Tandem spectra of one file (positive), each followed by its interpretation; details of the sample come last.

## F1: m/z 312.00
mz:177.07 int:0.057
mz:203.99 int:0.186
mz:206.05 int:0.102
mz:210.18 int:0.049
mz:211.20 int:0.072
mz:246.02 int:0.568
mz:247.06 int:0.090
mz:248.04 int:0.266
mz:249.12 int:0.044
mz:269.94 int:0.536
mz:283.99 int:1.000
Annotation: Reads as inorganic or metal-containing ion. A better scan would help confirm this. Retention time: 2.0 min. Collision energy 35.

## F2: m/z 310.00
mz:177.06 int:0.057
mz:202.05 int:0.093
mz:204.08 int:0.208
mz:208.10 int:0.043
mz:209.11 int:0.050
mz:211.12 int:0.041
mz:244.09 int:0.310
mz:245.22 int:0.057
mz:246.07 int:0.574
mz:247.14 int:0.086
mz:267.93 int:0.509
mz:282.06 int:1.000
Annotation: Reads as inorganic or metal-containing ion. A better scan would help confirm this. Retention time: 1.9 min. Collision energy 35.

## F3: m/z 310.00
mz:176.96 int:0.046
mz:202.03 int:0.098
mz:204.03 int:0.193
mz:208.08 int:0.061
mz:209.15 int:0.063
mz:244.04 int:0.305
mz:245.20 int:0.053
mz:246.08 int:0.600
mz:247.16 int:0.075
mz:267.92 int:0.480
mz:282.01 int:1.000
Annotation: Reads as inorganic or metal-containing ion. A better scan would help confirm this. Retention time: 1.8 min. Collision energy 35.

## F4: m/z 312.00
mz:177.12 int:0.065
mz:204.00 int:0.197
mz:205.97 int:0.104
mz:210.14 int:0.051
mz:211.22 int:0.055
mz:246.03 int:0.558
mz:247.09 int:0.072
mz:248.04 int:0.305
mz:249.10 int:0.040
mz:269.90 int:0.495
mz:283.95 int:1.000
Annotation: Reads as inorganic or metal-containing ion. A better scan would help confirm this. Retention time: 1.9 min. Collision energy 35.

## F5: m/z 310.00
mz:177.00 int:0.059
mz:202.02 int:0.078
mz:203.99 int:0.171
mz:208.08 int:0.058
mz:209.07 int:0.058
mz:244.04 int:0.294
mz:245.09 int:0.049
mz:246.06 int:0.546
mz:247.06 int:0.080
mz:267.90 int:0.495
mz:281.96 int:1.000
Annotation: Reads as inorganic or metal-containing ion. A better scan would help confirm this. Retention time: 2.0 min. Collision energy 35.

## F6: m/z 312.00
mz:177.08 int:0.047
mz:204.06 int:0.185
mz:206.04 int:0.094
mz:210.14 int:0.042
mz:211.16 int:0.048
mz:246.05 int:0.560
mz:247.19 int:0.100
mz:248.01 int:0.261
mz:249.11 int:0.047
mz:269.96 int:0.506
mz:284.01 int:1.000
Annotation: Reads as inorganic or metal-containing ion. A better scan would help confirm this. Retention time: 1.8 min. Collision energy 35.

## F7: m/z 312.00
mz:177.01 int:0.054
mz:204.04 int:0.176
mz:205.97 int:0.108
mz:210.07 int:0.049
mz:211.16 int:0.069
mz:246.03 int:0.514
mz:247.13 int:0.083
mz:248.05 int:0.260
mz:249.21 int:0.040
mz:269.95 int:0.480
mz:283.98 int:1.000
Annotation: Reads as inorganic or metal-containing ion. A better scan would help confirm this. Retention time: 1.9 min. Collision energy 35.

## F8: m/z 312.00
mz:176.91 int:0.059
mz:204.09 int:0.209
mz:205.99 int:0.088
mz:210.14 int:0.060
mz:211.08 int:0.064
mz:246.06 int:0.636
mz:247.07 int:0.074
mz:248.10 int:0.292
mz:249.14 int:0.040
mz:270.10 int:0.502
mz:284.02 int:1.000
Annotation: Reads as inorganic or metal-containing ion. A better scan would help confirm this. Retention time: 1.8 min. Collision energy 35.

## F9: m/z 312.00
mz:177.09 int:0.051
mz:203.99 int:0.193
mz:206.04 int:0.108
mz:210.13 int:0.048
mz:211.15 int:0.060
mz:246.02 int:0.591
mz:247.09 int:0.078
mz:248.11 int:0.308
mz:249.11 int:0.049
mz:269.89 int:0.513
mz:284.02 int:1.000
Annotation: Reads as inorganic or metal-containing ion. A better scan would help confirm this. Retention time: 1.9 min. Collision energy 35.

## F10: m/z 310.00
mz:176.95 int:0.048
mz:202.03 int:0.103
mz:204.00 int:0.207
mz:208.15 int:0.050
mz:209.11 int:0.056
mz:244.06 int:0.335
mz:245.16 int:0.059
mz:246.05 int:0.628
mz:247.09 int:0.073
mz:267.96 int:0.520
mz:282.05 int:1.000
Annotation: Reads as inorganic or metal-containing ion. A better scan would help confirm this. Retention time: 1.9 min. Collision energy 35.

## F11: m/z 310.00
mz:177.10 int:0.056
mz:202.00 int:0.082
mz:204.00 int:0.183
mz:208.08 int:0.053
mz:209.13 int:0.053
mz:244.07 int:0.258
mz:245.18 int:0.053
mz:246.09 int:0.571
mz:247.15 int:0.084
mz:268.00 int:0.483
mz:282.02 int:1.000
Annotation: Reads as inorganic or metal-containing ion. A better scan would help confirm this. Retention time: 1.8 min. Collision energy 35.

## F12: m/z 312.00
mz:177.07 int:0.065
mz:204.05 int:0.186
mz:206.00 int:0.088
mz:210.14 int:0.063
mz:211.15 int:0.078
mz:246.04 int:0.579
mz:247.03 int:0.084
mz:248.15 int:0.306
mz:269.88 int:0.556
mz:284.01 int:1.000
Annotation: Reads as inorganic or metal-containing ion. A better scan would help confirm this. Retention time: 2.0 min. Collision energy 35.

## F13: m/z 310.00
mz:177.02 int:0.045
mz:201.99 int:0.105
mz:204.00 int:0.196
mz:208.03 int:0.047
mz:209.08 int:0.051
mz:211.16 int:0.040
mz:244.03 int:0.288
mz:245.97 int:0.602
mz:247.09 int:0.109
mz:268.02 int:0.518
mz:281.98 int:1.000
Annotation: Reads as inorganic or metal-containing ion. A better scan would help confirm this. Retention time: 1.9 min. Collision energy 35.

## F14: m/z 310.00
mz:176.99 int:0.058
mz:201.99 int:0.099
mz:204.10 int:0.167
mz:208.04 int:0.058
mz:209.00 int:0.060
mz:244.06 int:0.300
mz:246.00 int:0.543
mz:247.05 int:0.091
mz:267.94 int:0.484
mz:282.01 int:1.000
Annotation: Reads as inorganic or metal-containing ion. A better scan would help confirm this. Retention time: 1.9 min. Collision energy 35.

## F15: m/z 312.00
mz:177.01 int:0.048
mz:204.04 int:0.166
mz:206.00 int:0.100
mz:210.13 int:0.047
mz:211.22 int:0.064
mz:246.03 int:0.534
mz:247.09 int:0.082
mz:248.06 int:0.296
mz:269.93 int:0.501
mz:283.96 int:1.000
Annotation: Reads as inorganic or metal-containing ion. A better scan would help confirm this. Retention time: 1.9 min. Collision energy 35.

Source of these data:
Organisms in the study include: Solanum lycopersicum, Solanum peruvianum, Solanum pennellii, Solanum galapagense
Mass spectrometer: LTQ-FT (Thermo Fisher Scientific)
This injection: cultivar: Micro-Tom; organism: Solanum lycopersicum; tissue: fruit
Title: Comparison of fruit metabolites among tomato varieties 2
